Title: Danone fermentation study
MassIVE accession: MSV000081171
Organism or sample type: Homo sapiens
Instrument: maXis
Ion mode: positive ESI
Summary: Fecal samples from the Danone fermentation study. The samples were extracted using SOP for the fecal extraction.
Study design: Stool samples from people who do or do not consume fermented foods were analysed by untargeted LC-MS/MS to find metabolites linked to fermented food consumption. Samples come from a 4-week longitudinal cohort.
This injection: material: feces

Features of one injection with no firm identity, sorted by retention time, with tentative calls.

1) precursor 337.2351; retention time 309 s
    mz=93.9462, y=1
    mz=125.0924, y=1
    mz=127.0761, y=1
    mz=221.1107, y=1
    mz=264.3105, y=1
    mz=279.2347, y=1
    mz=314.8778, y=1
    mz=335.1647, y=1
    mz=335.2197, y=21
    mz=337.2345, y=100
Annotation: Tentative composition C18H34NaO4+.

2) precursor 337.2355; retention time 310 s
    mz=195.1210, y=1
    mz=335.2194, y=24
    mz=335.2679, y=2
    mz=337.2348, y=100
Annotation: Tentative composition C18H34NaO4+.

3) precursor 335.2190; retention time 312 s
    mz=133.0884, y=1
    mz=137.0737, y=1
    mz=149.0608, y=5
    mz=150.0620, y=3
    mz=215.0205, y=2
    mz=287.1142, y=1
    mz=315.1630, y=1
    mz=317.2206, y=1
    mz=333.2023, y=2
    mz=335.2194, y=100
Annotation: Tentative composition C18H32NaO4+.

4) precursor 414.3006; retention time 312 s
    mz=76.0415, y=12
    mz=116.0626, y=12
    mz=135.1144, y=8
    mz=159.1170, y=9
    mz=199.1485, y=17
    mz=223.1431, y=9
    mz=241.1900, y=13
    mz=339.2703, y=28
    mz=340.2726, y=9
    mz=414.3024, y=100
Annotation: Tentative composition C26H40NO3+.

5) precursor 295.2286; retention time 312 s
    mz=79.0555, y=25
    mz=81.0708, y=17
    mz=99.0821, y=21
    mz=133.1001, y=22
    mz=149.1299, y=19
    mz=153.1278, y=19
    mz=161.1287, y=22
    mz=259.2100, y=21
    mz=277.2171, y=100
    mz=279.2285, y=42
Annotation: Losses from the precursor: H2O to 277.2171. Small ions: 153.1278 C10H17O+. No confident formula. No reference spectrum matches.

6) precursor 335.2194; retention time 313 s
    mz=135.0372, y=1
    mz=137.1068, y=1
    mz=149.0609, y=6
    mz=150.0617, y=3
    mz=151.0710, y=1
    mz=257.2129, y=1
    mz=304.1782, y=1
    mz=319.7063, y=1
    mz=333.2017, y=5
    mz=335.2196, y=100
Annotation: Tentative composition C18H32NaO4+. This scan alone may not settle the call.

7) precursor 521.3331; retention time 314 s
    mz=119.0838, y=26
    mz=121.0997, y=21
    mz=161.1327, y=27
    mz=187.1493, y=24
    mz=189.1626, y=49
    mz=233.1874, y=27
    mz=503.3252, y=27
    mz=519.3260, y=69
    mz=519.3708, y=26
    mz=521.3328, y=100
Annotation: Tentative composition C27H45N4O6+.

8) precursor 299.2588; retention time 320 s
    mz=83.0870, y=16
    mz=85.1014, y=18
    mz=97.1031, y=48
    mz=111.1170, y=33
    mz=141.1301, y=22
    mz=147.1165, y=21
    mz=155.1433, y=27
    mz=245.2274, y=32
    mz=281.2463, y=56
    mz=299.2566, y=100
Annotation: The ion is C18H35O3+.

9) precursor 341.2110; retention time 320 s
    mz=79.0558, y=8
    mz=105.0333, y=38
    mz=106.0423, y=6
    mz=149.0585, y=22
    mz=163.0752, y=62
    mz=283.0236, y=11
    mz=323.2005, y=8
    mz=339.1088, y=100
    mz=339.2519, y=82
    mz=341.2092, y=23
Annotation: Tentative composition C22H29O3+.

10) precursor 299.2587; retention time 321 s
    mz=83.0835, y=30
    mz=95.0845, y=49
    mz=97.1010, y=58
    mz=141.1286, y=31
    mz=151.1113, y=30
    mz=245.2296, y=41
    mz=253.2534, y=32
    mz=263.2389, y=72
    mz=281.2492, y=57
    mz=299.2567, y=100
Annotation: The ion is C18H35O3+. This scan alone may not settle the call.

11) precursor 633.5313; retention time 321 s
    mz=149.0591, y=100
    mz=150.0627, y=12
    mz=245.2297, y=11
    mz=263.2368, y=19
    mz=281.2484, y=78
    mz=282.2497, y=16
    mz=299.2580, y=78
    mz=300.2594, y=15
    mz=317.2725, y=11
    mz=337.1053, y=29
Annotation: Tentative composition C36H73O8+.
Fragment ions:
- 149.0591 C9H9O2+
- 263.2368 C18H31O+
- 281.2484 C18H33O2+
- 299.2580 C18H35O3+

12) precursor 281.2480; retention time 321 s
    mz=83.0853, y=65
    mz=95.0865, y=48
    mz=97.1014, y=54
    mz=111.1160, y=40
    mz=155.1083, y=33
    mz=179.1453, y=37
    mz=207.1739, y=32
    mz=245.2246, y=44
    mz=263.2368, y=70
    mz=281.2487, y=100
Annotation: The ion is C18H33O2+. This scan alone may not settle the call.
Fragment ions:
- 83.0853 C6H11+ loss of C12H22O2
- 95.0865 C7H11+ loss of C11H22O2
- 97.1014 C7H13+ loss of C11H20O2
- 111.1160 C8H15+ loss of C10H18O2
- 207.1739 C14H23O+ loss of C4H10O
- 263.2368 C18H31O+ loss of H2O
- 281.2487 precursor

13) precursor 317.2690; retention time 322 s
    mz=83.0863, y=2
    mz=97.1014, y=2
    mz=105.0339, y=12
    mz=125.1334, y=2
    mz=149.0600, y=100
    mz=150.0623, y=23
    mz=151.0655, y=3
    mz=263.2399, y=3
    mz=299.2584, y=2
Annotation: Likely formula C18H36O4 ([M+H]+, ion C18H37O4+).

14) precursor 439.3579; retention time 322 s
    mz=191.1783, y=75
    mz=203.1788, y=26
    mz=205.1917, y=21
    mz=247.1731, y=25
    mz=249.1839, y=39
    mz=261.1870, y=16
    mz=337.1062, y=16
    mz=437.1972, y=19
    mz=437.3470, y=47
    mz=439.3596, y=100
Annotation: The ion is C30H47O2+.

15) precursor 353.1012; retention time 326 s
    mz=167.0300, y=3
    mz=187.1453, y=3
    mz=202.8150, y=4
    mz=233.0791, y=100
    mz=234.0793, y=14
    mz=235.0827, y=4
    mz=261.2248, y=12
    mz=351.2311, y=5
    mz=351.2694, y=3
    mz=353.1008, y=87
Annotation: Likely formula C18H18O6 ([M+Na]+, ion C18H18NaO6+). This scan alone may not settle the call.
Fragment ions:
- 233.0791 C11H14NaO4+ loss of C7H4O2
- 353.1008 precursor
Candidates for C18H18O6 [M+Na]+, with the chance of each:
- O=C(OCCOCCOC(=O)c1ccccc1O)c1ccccc1 (in silico) 16%
- not listed 84%
